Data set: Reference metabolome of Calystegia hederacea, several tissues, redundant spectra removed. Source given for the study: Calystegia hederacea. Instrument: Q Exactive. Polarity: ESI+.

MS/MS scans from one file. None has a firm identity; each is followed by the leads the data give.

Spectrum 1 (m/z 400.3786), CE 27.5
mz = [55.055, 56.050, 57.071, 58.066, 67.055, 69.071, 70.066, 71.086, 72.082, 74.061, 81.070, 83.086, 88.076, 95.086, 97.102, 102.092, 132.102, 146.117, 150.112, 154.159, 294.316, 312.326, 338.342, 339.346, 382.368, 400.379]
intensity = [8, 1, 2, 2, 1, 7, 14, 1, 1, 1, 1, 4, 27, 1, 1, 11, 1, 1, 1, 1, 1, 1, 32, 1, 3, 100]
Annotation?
C24H50NO3+; most likely C24H49NO3 as [M+H]+. No structure assigned. Class: Organonitrogen compounds.
Peak assignments: 400.379 precursor; 382.368 C24H48NO2+ (loss of H2O); 338.342 C22H44NO+ (loss of C2H6O2); 102.092 C5H12NO+; 97.102 C7H13+; 88.076 C4H10NO+; 83.086 C6H11+; 70.066 C4H8N+; 69.071 C5H9+; 58.066 C3H8N+; 57.071 C4H9+; 55.055 C4H7+
Chance of each structure: 34% CCCCCCCCC=CCCCCCCCCN(CCO)CCOCCO as [M+H]+; 4% tris(2-hydroxyethyl)-[(Z)-octadec-9-enyl]azanium, CCCCCCCCC=CCCCCCCCC[N+](CCO)(CCO)CCO as [M]+; 62% none of these

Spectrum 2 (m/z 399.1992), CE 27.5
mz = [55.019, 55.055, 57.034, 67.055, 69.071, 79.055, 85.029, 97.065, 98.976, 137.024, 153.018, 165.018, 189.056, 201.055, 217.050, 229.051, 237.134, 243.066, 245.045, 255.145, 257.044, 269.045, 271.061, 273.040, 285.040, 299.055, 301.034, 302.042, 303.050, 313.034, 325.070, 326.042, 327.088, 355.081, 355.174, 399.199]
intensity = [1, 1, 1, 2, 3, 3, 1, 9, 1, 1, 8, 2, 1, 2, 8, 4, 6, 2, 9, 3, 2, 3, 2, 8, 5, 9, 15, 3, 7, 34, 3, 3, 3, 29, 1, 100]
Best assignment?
By mass alone: 97.065 C6H9O+, 79.055 C6H7+. No formula scored well. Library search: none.

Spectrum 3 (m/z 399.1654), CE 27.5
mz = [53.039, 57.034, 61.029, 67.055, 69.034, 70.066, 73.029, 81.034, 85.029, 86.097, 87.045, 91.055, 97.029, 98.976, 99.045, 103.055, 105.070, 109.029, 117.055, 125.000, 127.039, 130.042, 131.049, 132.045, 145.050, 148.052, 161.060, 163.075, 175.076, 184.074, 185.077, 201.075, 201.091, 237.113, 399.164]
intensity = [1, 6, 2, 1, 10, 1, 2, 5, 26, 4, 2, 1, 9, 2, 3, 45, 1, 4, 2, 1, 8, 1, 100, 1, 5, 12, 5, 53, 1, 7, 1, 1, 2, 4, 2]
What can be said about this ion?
[M+H-H2O]+ of C19H28O10; a weak lead is COc1cc(C=CCO)ccc1OC(CO)COC1OC(CO)C(O)C(O)C1O or something close to it.
Peak assignments: 399.164 precursor; 163.075 C10H11O2+; 161.060 C10H9O2+; 148.052 C9H8O2+•; 145.050 C6H9O4+; 131.049 C9H7O+; 127.039 C6H7O3+; 103.055 C8H7+; 97.029 C5H5O2+; 85.029 C4H5O2+; 81.034 C5H5O+; 69.034 C4H5O+; 57.034 C3H5O+
Chance of each structure for C19H28O10 [M+H-H2O]+: 14% COc1cc(C=CCO)ccc1OC(CO)COC1OC(CO)C(O)C(O)C1O; 4% COc1cc(C=CCOC(CO)COC2OC(CO)C(O)C(O)C2O)ccc1O; 82% none of these

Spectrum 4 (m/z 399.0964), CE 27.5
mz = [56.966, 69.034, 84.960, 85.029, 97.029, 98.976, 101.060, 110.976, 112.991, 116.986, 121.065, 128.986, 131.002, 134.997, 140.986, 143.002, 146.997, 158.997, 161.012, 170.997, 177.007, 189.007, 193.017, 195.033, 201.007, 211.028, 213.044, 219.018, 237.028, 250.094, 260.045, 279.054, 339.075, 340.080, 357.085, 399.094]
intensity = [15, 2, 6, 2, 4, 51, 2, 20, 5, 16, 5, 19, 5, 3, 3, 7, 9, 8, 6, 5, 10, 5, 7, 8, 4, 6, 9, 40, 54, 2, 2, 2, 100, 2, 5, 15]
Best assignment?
Probably not a sample metabolite as such: calcium adduct ion, CaC17H22NO6Na+.

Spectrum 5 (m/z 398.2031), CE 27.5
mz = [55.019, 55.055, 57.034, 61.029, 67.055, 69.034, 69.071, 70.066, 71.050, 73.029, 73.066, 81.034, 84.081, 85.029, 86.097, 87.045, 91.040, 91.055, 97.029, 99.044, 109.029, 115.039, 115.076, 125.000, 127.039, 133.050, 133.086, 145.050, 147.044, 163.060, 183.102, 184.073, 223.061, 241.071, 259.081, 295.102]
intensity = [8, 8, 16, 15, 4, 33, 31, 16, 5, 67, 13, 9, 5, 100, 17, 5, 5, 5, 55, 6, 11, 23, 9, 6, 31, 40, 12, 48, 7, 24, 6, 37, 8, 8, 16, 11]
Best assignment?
By mass alone: 163.060 C6H11O5+, 133.086 C6H13O3+, 127.039 C6H7O3+, 115.076 C6H11O2+, 115.039 C5H7O3+, 109.029 C6H5O2+, 99.044 C5H7O2+, 97.029 C5H5O2+, 86.097 C5H12N+, 85.029 C4H5O2+, 81.034 C5H5O+. Often a marker: 163.060 (hexose oxonium); isomers are possible. No formula scored well. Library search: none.

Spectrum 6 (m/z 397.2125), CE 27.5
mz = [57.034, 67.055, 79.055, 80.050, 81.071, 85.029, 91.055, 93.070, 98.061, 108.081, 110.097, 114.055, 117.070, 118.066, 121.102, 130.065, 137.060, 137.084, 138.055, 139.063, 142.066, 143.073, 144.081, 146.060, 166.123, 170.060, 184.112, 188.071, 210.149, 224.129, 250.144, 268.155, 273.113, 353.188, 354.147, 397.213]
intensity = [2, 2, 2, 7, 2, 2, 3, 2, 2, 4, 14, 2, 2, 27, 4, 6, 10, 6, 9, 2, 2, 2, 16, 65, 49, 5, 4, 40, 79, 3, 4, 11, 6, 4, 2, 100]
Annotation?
C23H29N2O4+; most likely C23H28N2O4 as [M+H]+. No structure assigned.
Peak assignments: 397.213 precursor; 353.188 C21H25N2O3+ (loss of C2H4O); 273.113 C16H17O4+ (loss of C7H12N2); 268.155 C14H22NO4+ (loss of C9H7N); 250.144 C14H20NO3+ (loss of C9H9NO); 210.149 C12H20NO2+ (loss of C11H9NO2); 188.071 C11H10NO2+; 184.112 C13H14N+; 170.060 C11H8NO+; 166.123 C10H16NO+; 146.060 C9H8NO+; 144.081 C10H10N+; 138.055 C7H8NO2+; 137.060 C8H9O2+; 130.065 C9H8N+; 121.102 C9H13+; 118.066 C8H8N+; 110.097 C7H12N+; 108.081 C7H10N+; 91.055 C7H7+; 80.050 C5H6N+

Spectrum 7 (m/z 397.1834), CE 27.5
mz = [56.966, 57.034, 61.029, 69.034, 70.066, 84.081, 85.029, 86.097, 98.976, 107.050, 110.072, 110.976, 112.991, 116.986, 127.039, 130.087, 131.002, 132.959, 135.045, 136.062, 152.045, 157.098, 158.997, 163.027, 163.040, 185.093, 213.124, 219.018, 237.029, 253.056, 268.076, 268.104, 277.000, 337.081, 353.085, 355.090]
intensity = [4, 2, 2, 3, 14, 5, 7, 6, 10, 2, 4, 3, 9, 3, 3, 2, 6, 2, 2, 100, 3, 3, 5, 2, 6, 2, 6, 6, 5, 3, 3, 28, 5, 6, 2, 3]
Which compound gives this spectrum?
By mass alone: 136.062 C5H6N5+, 86.097 C5H12N+. Often a marker: 136.062 (protonated adenine); isomers are possible. No formula scored well. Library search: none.

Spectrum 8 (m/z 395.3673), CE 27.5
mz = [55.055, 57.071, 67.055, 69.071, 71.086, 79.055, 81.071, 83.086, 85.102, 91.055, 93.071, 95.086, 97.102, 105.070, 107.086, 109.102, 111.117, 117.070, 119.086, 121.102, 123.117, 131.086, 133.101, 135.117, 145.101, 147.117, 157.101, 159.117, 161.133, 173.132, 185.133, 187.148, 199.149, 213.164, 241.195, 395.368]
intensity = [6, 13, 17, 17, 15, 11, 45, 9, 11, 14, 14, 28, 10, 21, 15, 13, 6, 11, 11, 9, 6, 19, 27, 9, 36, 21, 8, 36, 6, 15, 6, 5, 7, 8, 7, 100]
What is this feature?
C29H47+; most likely C29H50O2 as [M+H-2H2O]+. No structure assigned. Class: Steroids and steroid derivatives.
Peak assignments: 395.368 precursor; 241.195 C18H25+ (loss of C11H22); 213.164 C16H21+ (loss of C13H26); 199.149 C15H19+ (loss of C14H28); 187.148 C14H19+; 185.133 C14H17+; 173.132 C13H17+; 161.133 C12H17+; 159.117 C12H15+; 157.101 C12H13+; 147.117 C11H15+; 145.101 C11H13+; 135.117 C10H15+; 133.101 C10H13+; 131.086 C10H11+; 123.117 C9H15+; 121.102 C9H13+; 119.086 C9H11+; 117.070 C9H9+; 111.117 C8H15+; 109.102 C8H13+; 107.086 C8H11+; 105.070 C8H9+; 97.102 C7H13+; 95.086 C7H11+; 93.071 C7H9+; 91.055 C7H7+; 85.102 C6H13+; 83.086 C6H11+; 81.071 C6H9+; 79.055 C6H7+; 71.086 C5H11+; 69.071 C5H9+; 67.055 C5H7+; 57.071 C4H9+; 55.055 C4H7+

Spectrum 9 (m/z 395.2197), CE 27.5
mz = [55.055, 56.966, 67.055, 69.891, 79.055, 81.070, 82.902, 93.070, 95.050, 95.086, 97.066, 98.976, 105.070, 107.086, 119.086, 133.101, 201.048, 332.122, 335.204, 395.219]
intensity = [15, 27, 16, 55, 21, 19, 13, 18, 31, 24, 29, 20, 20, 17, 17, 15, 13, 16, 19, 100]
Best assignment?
Tentative composition C23H32NaO4+.
Peak assignments: 395.219 precursor; 133.101 C10H13+; 119.086 C9H11+; 107.086 C8H11+; 105.070 C8H9+; 97.066 C6H9O+; 95.086 C7H11+; 95.050 C6H7O+; 93.070 C7H9+; 81.070 C6H9+; 79.055 C6H7+; 67.055 C5H7+; 55.055 C4H7+
Chance of each structure for C23H32O4 [M+Na]+: 11% COC(=O)C1(C)C(C)CC2C3CCC4=CC(=O)C=CC4(C)C3C(O)CC21C; 89% none of these

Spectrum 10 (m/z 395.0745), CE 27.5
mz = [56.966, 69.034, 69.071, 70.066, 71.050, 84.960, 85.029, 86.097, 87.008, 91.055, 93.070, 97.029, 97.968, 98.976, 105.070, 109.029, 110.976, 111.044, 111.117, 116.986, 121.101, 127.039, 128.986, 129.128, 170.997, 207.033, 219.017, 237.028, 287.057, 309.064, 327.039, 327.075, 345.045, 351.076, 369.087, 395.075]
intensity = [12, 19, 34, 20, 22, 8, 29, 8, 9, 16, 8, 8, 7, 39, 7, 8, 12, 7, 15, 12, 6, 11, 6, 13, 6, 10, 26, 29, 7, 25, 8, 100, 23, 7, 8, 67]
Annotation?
By mass alone: 129.128 C8H17O+, 127.039 C6H7O3+, 121.101 C9H13+, 111.117 C8H15+, 109.029 C6H5O2+, 105.070 C8H9+, 97.029 C5H5O2+, 93.070 C7H9+, 91.055 C7H7+, 87.008 C3H3O3+, 86.097 C5H12N+. Often a marker: 91.055 (benzyl or tropylium); isomers are possible. No formula scored well. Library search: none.

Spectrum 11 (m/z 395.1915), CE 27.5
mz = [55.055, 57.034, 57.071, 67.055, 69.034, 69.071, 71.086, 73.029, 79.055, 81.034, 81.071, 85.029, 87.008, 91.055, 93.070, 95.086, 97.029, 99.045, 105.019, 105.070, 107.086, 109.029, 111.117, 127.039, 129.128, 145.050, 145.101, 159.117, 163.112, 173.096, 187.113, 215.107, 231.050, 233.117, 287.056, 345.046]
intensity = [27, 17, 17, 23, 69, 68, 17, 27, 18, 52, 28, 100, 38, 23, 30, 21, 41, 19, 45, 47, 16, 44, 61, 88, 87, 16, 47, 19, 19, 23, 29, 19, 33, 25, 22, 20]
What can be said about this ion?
Precursor loses C12H20O10 to 71.086. By mass alone: 163.112 C11H15O+, 159.117 C12H15+, 145.101 C11H13+, 129.128 C8H17O+, 127.039 C6H7O3+, 111.117 C8H15+, 109.029 C6H5O2+, 107.086 C8H11+, 105.070 C8H9+, 105.019 C3H5O4+, 99.045 C5H7O2+, 97.029 C5H5O2+, 95.086 C7H11+, 93.070 C7H9+, 91.055 C7H7+, 87.008 C3H3O3+, 85.029 C4H5O2+, 81.034 C5H5O+, 79.055 C6H7+, 71.086 C5H11+. Often a marker: 91.055 (benzyl or tropylium); isomers are possible. No formula scored well. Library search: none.

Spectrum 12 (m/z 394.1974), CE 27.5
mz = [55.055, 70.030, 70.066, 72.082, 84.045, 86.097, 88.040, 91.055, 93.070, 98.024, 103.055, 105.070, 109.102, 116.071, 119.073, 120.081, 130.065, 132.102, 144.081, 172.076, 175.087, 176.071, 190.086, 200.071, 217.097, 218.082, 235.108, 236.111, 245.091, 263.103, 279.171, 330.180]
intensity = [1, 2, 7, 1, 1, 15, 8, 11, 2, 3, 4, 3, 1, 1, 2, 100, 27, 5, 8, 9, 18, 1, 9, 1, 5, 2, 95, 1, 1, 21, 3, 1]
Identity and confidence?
C19H28N3O6+; most likely C19H27N3O6 as [M+H]+. No structure assigned. Class: Polypeptides.
Peak assignments: 263.103 C13H15N2O4+ (loss of C6H13NO2); 235.108 C12H15N2O3+ (loss of C7H13NO3); 217.097 C12H13N2O2+ (loss of C7H15NO4); 190.086 C11H12NO2+; 175.087 C10H11N2O+; 172.076 C11H10NO+; 144.081 C10H10N+; 132.102 C6H14NO2+; 130.065 C9H8N+; 120.081 C8H10N+; 103.055 C8H7+; 91.055 C7H7+; 88.040 C3H6NO2+; 86.097 C5H12N+; 70.066 C4H8N+
Chance of each structure for C19H27N3O6 [M+H]+: 30% Asp-Phe-Leu, CC(C)CC(NC(=O)C(Cc1ccccc1)NC(=O)C(N)CC(=O)O)C(=O)O; 18% Asp-Phe-Ile, CCC(C)C(NC(=O)C(Cc1ccccc1)NC(=O)C(N)CC(=O)O)C(=O)O; 52% none of these

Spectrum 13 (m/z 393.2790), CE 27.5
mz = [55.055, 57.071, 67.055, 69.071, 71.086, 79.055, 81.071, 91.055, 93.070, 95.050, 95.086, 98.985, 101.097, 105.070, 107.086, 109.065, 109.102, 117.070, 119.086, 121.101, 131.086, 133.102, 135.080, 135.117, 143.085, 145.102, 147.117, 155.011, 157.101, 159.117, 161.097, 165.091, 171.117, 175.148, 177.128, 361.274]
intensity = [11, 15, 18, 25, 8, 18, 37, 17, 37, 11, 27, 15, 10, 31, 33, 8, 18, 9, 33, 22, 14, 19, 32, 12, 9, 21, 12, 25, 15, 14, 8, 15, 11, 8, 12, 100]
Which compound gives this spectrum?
Tentative composition C27H37O2+.
Peak assignments: 177.128 C12H17O+; 175.148 C13H19+; 171.117 C13H15+; 165.091 C10H13O2+; 161.097 C11H13O+; 159.117 C12H15+; 157.101 C12H13+; 147.117 C11H15+; 145.102 C11H13+; 143.085 C11H11+; 135.117 C10H15+; 135.080 C9H11O+; 133.102 C10H13+; 131.086 C10H11+; 121.101 C9H13+; 119.086 C9H11+; 117.070 C9H9+; 109.102 C8H13+; 109.065 C7H9O+; 107.086 C8H11+; 105.070 C8H9+; 101.097 C6H13O+; 95.086 C7H11+; 95.050 C6H7O+; 93.070 C7H9+; 91.055 C7H7+; 81.071 C6H9+; 79.055 C6H7+; 71.086 C5H11+; 69.071 C5H9+; 67.055 C5H7+; 57.071 C4H9+; 55.055 C4H7+
Chance of each structure for C27H36O2 [M+H]+: 44% 3-hydroxy-10'-apo-alpha-carotenal, CC(C=CC=O)=CC=CC=C(C)C=CC=C(C)C=CC1C(C)=CC(O)CC1(C)C; 9% CC(C=CC=O)=CC=CC=C(C)C=CC=C(C)C1C=C2C(C)(C)CCCC2(C)O1; 47% none of these

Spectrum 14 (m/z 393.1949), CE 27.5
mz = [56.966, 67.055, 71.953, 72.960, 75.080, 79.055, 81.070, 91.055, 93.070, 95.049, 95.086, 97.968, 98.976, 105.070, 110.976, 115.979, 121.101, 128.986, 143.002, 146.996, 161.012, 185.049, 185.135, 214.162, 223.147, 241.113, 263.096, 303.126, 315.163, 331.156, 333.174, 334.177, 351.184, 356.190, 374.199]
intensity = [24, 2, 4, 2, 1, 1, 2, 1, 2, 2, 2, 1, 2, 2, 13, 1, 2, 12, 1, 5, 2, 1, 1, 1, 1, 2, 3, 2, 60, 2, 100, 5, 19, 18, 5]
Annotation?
Precursor loses C2H2O to 351.184, C2H4O2 to 333.174. No formula scored well. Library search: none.

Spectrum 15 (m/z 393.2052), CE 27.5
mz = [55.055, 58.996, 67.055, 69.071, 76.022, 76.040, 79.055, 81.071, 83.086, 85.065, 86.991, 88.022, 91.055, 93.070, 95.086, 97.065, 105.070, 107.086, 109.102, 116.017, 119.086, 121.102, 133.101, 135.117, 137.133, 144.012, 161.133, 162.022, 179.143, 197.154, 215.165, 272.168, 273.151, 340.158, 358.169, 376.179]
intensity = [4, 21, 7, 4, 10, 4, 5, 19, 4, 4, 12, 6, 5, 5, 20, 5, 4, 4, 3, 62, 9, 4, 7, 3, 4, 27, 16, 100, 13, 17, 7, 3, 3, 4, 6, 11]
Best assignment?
Precursor loses NH3 to 376.179. Tentative formulas, best first: C17H33N2O6S+, score 0.85. If C17H33N2O6S+: fragments: 376.179 C17H30NO6S+, 358.169 C17H28NO5S+, 340.158 C17H26NO4S+, 215.165 C12H23O3+, 197.154 C12H21O2+, 179.143 C12H19O+, 162.022 C5H8NO3S+, 161.133 C12H17+, 144.012 C5H6NO2S+, 133.101 C10H13+, 119.086 C9H11+, 116.017 C4H6NOS+, 107.086 C8H11+, 105.070 C8H9+, 97.065 C6H9O+, 95.086 C7H11+, 93.070 C7H9+, 91.055 C7H7+, 88.022 C3H6NS+, 86.991 C3H3OS+, 85.065 C5H9O+, 83.086 C6H11+, 81.071 C6H9+, 79.055 C6H7+, 76.022 C2H6NS+, 69.071 C5H9+, 67.055 C5H7+, 58.996 C2H3S+, 55.055 C4H7+. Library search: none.
